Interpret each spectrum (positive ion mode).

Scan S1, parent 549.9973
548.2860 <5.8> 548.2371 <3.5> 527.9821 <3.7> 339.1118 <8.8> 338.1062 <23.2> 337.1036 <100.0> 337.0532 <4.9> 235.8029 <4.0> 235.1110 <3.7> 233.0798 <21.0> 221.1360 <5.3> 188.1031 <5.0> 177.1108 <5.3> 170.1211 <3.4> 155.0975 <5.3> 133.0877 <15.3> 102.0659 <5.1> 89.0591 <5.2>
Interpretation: Fragments with one fitting formula: 102.0659 C3H8N3O+, 89.0591 C4H9O2+. It comes off at 3.7 min.

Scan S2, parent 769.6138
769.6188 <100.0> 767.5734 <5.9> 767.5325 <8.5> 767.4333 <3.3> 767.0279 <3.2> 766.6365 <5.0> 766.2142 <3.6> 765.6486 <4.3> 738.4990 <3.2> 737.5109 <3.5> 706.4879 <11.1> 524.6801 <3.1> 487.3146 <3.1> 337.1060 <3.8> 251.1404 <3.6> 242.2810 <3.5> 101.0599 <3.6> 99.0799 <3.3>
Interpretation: Fragments with one fitting formula: 101.0599 C5H9O2+. It comes off at 10.6 min.

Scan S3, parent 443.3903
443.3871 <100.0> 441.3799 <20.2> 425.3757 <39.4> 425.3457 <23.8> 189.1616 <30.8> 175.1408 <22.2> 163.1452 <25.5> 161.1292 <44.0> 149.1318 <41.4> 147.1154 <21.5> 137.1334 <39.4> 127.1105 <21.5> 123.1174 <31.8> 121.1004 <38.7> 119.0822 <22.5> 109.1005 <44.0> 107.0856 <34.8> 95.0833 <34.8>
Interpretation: Ion formula C30H51O2+; adduct and structure open. A better scan would help confirm this. It comes off at 8.3 min.

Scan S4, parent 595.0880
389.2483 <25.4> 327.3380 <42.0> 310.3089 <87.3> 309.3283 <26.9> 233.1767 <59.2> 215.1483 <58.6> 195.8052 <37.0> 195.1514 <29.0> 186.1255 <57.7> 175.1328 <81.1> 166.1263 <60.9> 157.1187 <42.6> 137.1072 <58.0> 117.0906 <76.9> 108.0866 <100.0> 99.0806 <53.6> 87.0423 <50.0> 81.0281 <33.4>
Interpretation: Fragments with one fitting formula: 137.1072 C8H13N2+, 99.0806 C6H11O+. It comes off at 9.4 min.

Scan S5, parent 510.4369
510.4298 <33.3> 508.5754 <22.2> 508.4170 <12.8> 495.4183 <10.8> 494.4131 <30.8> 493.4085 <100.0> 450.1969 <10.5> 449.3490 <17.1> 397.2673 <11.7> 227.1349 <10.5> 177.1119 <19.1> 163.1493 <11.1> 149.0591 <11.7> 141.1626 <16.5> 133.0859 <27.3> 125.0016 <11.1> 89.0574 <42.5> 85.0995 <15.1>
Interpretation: Losses from the precursor: NH3 to 493.4085. Fragments with one fitting formula: 133.0859 C6H13O3+. It comes off at 7.6 min.

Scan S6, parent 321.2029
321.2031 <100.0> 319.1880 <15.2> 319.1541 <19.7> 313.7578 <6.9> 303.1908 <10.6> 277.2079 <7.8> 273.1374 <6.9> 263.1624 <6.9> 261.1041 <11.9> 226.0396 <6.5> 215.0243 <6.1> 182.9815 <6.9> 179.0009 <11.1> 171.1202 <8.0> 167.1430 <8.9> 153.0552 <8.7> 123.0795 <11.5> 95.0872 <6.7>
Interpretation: Fragments with one fitting formula: 167.1430 C11H19O+. It comes off at 4.4 min.

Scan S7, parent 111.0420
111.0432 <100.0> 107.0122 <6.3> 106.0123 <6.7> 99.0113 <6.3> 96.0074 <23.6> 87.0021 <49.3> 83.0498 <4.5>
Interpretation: No annotation. It comes off at 0.7 min.

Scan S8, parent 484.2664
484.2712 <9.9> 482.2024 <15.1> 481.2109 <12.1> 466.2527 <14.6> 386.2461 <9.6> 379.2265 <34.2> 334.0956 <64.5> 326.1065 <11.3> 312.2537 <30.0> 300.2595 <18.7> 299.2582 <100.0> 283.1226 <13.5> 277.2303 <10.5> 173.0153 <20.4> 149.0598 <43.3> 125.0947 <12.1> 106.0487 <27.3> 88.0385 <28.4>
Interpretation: A weak lead: LPS 15:0, C21H42NO9P, [M+H]+. It comes off at 5.4 min.

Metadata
Organism or sample type: Homo sapiens
Acquired on: maXis
Study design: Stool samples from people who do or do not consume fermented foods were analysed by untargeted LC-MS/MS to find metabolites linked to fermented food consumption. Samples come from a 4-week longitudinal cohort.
Material: feces
Dataset: Danone fermentation study
